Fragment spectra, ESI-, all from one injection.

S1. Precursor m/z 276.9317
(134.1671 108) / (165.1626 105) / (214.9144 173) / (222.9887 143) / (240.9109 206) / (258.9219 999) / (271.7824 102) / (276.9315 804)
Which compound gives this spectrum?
Mass differences fit H2O to 258.9219. No confident formula. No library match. The spectrum may be mixed. Observed at 7.5 min. Collision energy 77.

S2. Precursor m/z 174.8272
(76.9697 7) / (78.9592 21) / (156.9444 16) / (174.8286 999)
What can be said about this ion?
Reads as inorganic or metal-containing ion. A better scan would help confirm this. Observed at 7.6 min. Collision energy 77.

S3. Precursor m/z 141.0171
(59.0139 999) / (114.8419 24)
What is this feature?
Best ion formula, uncertain: C4H6NaO4-. This ion alone may not settle the call. Observed at 7.7 min. Collision energy 77.
Peak assignments: 59.0139: C2H3O2-

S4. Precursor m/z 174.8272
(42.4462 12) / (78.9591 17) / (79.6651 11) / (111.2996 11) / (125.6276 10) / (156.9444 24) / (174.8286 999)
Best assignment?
Reads as inorganic or metal-containing ion. A better scan would help confirm this. Observed at 7.6 min. Collision energy 77.

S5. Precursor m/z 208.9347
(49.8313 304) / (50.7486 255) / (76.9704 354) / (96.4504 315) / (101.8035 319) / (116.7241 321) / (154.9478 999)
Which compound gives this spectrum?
Reads as inorganic or metal-containing ion. Observed at 7.6 min. Collision energy 77.

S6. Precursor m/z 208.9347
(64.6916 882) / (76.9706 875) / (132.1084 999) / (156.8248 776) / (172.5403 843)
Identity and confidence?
Best ion formula, uncertain: C5H3Cl2N2OS-. A better scan would help confirm this. Some main peaks are unassigned, so the spectrum may be mixed. Observed at 7.5 min. Collision energy 77.

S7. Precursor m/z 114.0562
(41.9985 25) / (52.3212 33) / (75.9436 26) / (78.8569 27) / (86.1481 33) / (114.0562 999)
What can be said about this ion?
The ion is C5H8NO2-. A better scan would help confirm this. Observed at 7.5 min. Collision energy 77.

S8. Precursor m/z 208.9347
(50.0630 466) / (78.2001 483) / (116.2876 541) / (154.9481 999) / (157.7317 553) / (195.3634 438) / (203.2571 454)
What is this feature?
Best ion formula, uncertain: C5H3Cl2N2OS-. A better scan would help confirm this. Some main peaks are unassigned, so the spectrum may be mixed. Observed at 7.6 min. Collision energy 77.

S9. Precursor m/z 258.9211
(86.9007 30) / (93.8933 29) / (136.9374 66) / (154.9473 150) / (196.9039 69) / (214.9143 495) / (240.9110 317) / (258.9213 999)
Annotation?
Reads as inorganic or metal-containing ion. Observed at 7.5 min. Collision energy 77.

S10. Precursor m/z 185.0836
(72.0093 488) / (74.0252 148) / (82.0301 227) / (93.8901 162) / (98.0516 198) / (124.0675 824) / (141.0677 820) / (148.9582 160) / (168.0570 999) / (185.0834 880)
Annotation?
Mass differences fit NH3 to 168.0570. No confident formula. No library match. Observed at 7.5 min. Collision energy 77.

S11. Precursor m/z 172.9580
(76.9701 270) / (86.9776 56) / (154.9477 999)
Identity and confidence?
Reads as inorganic or metal-containing ion. A better scan would help confirm this. The spectrum may be mixed. Observed at 7.5 min. Collision energy 77.

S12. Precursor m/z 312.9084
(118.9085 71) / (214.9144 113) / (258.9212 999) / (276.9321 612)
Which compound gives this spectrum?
Reads as silver adduct ion (AgC8H4N3O2S-). Observed at 7.6 min. Collision energy 77.

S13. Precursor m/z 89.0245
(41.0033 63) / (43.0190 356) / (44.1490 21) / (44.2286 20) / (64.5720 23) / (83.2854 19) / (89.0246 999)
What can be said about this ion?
The ion is C3H5O3-. Observed at 7.6 min. Collision energy 77.
Peak assignments: 41.0033: C2HO- | 43.0190: C2H3O- | 89.0246: C3H5O3- precursor

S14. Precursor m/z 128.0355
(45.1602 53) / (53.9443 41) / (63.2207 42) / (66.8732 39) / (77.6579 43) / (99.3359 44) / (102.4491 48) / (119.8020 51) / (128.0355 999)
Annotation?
The ion is C5H6NO3-. A better scan would help confirm this. Observed at 7.6 min. Collision energy 77.

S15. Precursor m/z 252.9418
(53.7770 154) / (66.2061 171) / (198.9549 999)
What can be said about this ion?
Reads as inorganic or metal-containing ion. A better scan would help confirm this. Observed at 7.5 min. Collision energy 77.

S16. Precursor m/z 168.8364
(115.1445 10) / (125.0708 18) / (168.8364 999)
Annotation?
Reads as inorganic or metal-containing ion. A better scan would help confirm this. Observed at 7.5 min. Collision energy 77.

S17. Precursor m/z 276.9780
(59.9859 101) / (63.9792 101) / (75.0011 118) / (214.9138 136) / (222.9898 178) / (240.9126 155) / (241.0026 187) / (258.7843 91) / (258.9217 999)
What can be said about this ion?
Reads as inorganic or metal-containing ion. Observed at 7.6 min. Collision energy 77.

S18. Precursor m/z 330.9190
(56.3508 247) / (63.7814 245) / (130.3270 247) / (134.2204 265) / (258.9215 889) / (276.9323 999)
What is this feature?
Reads as inorganic or metal-containing ion. Observed at 7.7 min. Collision energy 77.

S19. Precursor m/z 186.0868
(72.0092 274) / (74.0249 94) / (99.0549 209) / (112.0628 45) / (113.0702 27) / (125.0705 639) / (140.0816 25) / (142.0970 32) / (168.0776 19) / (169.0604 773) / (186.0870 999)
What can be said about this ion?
Mass differences fit NH3 to 169.0604. No confident formula. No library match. Observed at 7.5 min. Collision energy 77.

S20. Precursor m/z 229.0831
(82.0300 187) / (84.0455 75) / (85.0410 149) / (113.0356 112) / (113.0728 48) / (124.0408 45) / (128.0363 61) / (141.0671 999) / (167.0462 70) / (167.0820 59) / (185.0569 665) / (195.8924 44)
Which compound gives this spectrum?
[M-H]- of C9H14N2O5; probably CC(O)C(NC(=O)C1CCC(=O)N1)C(=O)O or a near isomer. Observed at 7.5 min. Collision energy 77.
Peak assignments: 82.0300: C4H4NO- | 84.0455: C4H6NO- | 85.0410: C3H5N2O- | 113.0356: C4H5N2O2- | 113.0728: C5H9N2O- | 124.0408: C6H6NO2- | 128.0363: C5H6NO3- | 141.0671: C6H9N2O2- | 167.0462: C7H7N2O3- | 167.0820: C8H11N2O2- | 185.0569: C7H9N2O4-
Chance of each structure for C9H14N2O5 [M-H]-: 0.73 CC(O)C(NC(=O)C1CCC(=O)N1)C(=O)O | 0.27 other

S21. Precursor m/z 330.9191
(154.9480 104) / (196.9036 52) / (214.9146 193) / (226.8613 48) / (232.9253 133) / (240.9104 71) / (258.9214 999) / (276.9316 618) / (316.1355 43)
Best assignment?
Reads as inorganic or metal-containing ion. Observed at 7.6 min. Collision energy 77.

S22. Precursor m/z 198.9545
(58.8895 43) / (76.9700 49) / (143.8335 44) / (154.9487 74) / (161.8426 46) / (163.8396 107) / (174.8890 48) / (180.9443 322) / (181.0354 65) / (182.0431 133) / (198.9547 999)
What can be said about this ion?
Reads as inorganic or metal-containing ion. Observed at 7.5 min. Collision energy 77.

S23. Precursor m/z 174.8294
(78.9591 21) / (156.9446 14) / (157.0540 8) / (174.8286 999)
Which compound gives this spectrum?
Reads as inorganic or metal-containing ion. A better scan would help confirm this. Observed at 7.5 min. Collision energy 77.

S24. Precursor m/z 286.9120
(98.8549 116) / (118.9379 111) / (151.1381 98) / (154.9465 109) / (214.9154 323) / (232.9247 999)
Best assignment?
Reads as inorganic or metal-containing ion. Observed at 7.5 min. Collision energy 77.

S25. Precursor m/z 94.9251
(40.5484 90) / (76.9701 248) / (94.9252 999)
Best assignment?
Reads as inorganic or metal-containing ion. A better scan would help confirm this. Observed at 7.7 min. Collision energy 77.

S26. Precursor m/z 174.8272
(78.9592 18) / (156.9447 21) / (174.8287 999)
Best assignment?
Reads as inorganic or metal-containing ion. A better scan would help confirm this. Observed at 7.5 min. Collision energy 77.

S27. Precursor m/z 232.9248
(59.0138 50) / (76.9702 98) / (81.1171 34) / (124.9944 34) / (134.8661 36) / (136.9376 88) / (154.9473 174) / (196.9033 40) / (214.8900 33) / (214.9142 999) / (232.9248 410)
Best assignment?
Reads as inorganic or metal-containing ion. Observed at 7.6 min. Collision energy 77.

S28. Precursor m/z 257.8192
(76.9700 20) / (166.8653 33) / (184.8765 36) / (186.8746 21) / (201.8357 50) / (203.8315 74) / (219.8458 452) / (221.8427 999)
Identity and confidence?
Reads as inorganic or metal-containing ion. Observed at 7.7 min. Collision energy 77.

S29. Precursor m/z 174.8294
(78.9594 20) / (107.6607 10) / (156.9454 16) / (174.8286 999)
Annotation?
Reads as inorganic or metal-containing ion. A better scan would help confirm this. Observed at 7.6 min. Collision energy 77.

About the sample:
Mass spectrometer: Thermo Orbitrap Exploris 240
Run type: pooled QC
Sample metadata: material: Bacterial cells
Study: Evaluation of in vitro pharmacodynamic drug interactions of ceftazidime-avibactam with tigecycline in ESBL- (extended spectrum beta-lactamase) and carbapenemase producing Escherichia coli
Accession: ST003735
